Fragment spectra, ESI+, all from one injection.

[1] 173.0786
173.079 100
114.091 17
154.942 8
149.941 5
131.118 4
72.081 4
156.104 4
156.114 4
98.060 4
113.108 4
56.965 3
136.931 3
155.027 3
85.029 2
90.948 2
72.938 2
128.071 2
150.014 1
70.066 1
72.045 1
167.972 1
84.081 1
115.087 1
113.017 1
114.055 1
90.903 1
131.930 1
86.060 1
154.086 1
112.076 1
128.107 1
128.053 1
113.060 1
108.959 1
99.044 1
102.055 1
Composition C6H14NaO4+; not identified further. This ion alone may not settle the call. Retention time: 0.4 min.

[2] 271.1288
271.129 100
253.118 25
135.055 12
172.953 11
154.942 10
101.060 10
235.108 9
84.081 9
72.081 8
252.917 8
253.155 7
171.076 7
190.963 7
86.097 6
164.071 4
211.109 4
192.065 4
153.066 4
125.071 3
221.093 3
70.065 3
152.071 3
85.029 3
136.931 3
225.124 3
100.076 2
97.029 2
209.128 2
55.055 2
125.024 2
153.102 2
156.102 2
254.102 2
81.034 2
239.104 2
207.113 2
Best ion formula, uncertain: C12H19N2O5+. (p = 0.82). Retention time: 0.4 min.
Assigned peaks: m/z 55.055 C4H7+ | m/z 70.065 C4H8N+ | m/z 72.081 C4H10N+ | m/z 81.034 C5H5O+ | m/z 84.081 C5H10N+ | m/z 85.029 C4H5O2+ | m/z 86.097 C5H12N+ | m/z 97.029 C5H5O2+ | m/z 100.076 C5H10NO+ | m/z 101.060 C5H9O2+ | m/z 125.024 C6H5O3+ | m/z 125.071 C6H9N2O+ | m/z 135.055 C7H7N2O+ | m/z 152.071 C8H10NO2+ | m/z 153.066 C7H9N2O2+ | m/z 153.102 C8H13N2O+ | m/z 156.102 C8H14NO2+ | m/z 164.071 C9H10NO2+ | m/z 171.076 C7H11N2O3+ | m/z 207.113 C11H15N2O2+ | m/z 209.128 C11H17N2O2+ | m/z 211.109 C10H15N2O3+ | m/z 221.093 C11H13N2O3+ | m/z 225.124 C11H17N2O3+ | m/z 235.108 C12H15N2O3+ | m/z 253.118 C12H17N2O4+ | m/z 254.102 C12H16NO5+ | m/z 271.129 C12H19N2O5+ (precursor)

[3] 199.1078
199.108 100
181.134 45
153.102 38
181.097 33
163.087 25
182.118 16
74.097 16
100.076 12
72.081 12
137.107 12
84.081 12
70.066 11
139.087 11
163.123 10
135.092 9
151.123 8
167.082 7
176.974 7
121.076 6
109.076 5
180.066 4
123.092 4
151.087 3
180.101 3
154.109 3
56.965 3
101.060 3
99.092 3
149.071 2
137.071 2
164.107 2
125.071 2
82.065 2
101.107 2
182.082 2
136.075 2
Composition C9H15N2O3+; not identified further. (p = 0.99). Retention time: 0.4 min.
Assigned peaks: m/z 70.066 C4H8N+ | m/z 72.081 C4H10N+ | m/z 74.097 C4H12N+ | m/z 82.065 C5H8N+ | m/z 84.081 C5H10N+ | m/z 99.092 C5H11N2+ | m/z 100.076 C5H10NO+ | m/z 101.060 C5H9O2+ | m/z 101.107 C5H13N2+ | m/z 109.076 C6H9N2+ | m/z 121.076 C7H9N2+ | m/z 123.092 C7H11N2+ | m/z 125.071 C6H9N2O+ | m/z 135.092 C8H11N2+ | m/z 136.075 C8H10NO+ | m/z 137.071 C7H9N2O+ | m/z 137.107 C8H13N2+ | m/z 139.087 C7H11N2O+ | m/z 149.071 C8H9N2O+ | m/z 151.087 C8H11N2O+ | m/z 153.102 C8H13N2O+ | m/z 163.087 C9H11N2O+ | m/z 167.082 C8H11N2O2+ | m/z 181.097 C9H13N2O2+ | m/z 182.082 C9H12NO3+ | m/z 199.108 C9H15N2O3+ (precursor)

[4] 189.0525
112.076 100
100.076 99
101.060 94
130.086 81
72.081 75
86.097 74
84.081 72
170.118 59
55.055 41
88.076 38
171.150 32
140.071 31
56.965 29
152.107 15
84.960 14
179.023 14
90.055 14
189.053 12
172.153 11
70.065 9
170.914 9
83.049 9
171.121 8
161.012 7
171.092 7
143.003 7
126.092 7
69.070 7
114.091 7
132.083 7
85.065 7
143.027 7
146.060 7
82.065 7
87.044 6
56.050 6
Low-mass fragments fit 112.076 C6H10NO+, 101.060 C5H9O2+, 100.076 C5H10NO+, 90.055 C3H8NO2+, 87.044 C4H7O2+, 85.065 C5H9O+, 84.081 C5H10N+, 83.049 C5H7O+, 82.065 C5H8N+, 72.081 C4H10N+, 70.065 C4H8N+, 69.070 C5H9+, 55.055 C4H7+. Commonly read as 84.081 (lysine or pipecolate immonium), though other structures fit. No confident formula. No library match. Retention time: 0.4 min.

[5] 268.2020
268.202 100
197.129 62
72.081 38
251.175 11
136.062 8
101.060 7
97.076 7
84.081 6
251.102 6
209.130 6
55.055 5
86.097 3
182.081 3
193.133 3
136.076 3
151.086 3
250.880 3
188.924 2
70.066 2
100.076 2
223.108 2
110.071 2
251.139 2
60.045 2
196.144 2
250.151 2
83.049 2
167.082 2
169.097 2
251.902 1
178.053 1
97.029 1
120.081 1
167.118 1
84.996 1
Best ion formula, uncertain: C14H26N3O2+. (p = 0.74). Retention time: 0.4 min.
Assigned peaks: m/z 55.055 C4H7+ | m/z 72.081 C4H10N+ | m/z 84.081 C5H10N+ | m/z 86.097 C5H12N+ | m/z 97.076 C5H9N2+ | m/z 101.060 C5H9O2+ | m/z 136.076 C8H10NO+ | m/z 151.086 C8H11N2O+ | m/z 193.133 C11H17N2O+ | m/z 197.129 C10H17N2O2+ | m/z 209.130 C11H17N2O2+ | m/z 268.202 C14H26N3O2+ (precursor)

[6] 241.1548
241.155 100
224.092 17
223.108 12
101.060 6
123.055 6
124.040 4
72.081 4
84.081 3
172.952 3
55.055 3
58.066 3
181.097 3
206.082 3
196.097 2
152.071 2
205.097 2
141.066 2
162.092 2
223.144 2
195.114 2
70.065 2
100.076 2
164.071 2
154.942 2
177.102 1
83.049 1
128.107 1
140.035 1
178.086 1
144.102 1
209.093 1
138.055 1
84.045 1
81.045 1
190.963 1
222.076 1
Composition C12H21N2O3+; not identified further. This ion alone may not settle the call. (p = 0.94). Retention time: 0.4 min.
Assigned peaks: m/z 55.055 C4H7+ | m/z 58.066 C3H8N+ | m/z 70.065 C4H8N+ | m/z 72.081 C4H10N+ | m/z 81.045 C4H5N2+ | m/z 83.049 C5H7O+ | m/z 84.045 C4H6NO+ | m/z 84.081 C5H10N+ | m/z 100.076 C5H10NO+ | m/z 101.060 C5H9O2+ | m/z 123.055 C6H7N2O+ | m/z 124.040 C6H6NO2+ | m/z 128.107 C7H14NO+ | m/z 138.055 C7H8NO2+ | m/z 140.035 C6H6NO3+ | m/z 141.066 C6H9N2O2+ | m/z 144.102 C7H14NO2+ | m/z 152.071 C8H10NO2+ | m/z 162.092 C10H12NO+ | m/z 164.071 C9H10NO2+ | m/z 177.102 C10H13N2O+ | m/z 178.086 C10H12NO2+ | m/z 181.097 C9H13N2O2+ | m/z 195.114 C10H15N2O2+ | m/z 196.097 C10H14NO3+ | m/z 223.144 C12H19N2O2+ | m/z 241.155 C12H21N2O3+ (precursor)

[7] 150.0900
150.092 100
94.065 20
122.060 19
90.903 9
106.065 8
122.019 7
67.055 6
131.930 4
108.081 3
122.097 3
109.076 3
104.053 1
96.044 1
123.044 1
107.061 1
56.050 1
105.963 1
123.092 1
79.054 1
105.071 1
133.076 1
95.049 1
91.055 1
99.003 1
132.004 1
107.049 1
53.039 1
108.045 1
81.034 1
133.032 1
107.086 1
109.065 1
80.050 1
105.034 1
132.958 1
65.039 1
Likely formula C9H11NO ([M+H]+, ion C9H12NO+). (p = 0.82). Retention time: 0.4 min.
Assigned peaks: m/z 56.050 C3H6N+ | m/z 67.055 C5H7+ | m/z 79.054 C6H7+ | m/z 91.055 C7H7+ | m/z 94.065 C6H8N+ | m/z 95.049 C6H7O+ | m/z 96.044 C5H6NO+ | m/z 105.071 C8H9+ | m/z 106.065 C7H8N+ | m/z 107.049 C7H7O+ | m/z 108.081 C7H10N+ | m/z 122.060 C7H8NO+ | m/z 122.097 C8H12N+ | m/z 150.092 C9H12NO+ (precursor)

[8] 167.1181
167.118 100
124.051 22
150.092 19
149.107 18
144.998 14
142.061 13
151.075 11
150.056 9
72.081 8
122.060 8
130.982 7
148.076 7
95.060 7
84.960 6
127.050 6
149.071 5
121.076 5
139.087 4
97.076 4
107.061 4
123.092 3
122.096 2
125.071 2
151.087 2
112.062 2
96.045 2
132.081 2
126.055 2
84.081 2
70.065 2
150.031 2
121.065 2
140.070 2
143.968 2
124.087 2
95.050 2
Best ion formula, uncertain: C9H15N2O+. Possibly formed in the source. Retention time: 0.4 min.

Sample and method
Species: Homo sapiens
Acquired on: Q Exactive
Preparation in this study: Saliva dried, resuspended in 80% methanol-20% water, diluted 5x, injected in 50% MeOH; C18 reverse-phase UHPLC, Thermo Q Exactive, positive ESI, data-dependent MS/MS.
Extract: 80% methanol
Material: saliva
Time: waking
Project: SEED - Saliva Dataset
